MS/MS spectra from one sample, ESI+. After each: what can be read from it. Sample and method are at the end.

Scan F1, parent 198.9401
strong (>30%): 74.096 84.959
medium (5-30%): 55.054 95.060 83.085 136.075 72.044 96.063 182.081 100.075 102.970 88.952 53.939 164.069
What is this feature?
Not annotated. Elutes at 43 s.

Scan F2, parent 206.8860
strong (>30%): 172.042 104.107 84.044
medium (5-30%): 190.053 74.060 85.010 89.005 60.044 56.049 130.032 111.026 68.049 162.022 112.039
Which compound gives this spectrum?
Unassigned. Elutes at 46 s.

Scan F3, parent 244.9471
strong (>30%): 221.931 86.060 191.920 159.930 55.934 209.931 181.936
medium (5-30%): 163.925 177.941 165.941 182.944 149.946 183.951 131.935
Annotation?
Reads as inorganic or metal-containing ion. Estimated probability 0.80. Elutes at 43 s.

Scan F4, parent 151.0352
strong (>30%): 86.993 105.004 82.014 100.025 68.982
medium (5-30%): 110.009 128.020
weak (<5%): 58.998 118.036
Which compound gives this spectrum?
Likely magnesium adduct ion: MgC5H7N2O2+. Estimated probability 0.59. Elutes at 43 s.

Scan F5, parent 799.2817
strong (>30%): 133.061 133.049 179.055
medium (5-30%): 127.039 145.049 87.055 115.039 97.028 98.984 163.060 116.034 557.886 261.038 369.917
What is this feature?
Small ions: 133.049 C5H9O4+, 127.039 C6H7O3+, 87.055 C3H7N2O+. Elutes at 48 s.

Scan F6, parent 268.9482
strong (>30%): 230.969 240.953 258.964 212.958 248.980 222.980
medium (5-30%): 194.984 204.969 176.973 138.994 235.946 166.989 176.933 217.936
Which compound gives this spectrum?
Reads as inorganic or metal-containing ion. Estimated probability 0.80. Elutes at 43 s.

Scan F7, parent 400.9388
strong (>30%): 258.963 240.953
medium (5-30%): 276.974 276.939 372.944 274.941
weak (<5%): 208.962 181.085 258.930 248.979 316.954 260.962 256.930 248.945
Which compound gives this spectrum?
Reads as inorganic or metal-containing ion. Estimated probability 0.80. Elutes at 42 s.

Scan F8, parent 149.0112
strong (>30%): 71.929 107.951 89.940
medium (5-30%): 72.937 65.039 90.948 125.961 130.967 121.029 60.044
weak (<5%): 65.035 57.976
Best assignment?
Reads as inorganic or metal-containing ion. Estimated probability 0.65. Elutes at 46 s.

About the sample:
Organism or sample type: Piper arboreum
Preparation in this study: Plant extracts analysed by untargeted LC-MS/MS on an Orbitrap ID-X; injection volume 1 uL for samples, 10 uL for blanks.
Study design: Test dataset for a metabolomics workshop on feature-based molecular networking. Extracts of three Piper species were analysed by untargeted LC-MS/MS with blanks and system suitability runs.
Method: Orbitrap ID-X, LC-MS/MS
Project: MZmine-GNPS FBMN-IIMN Workshop Prague 2021 Raw and Processeed Data
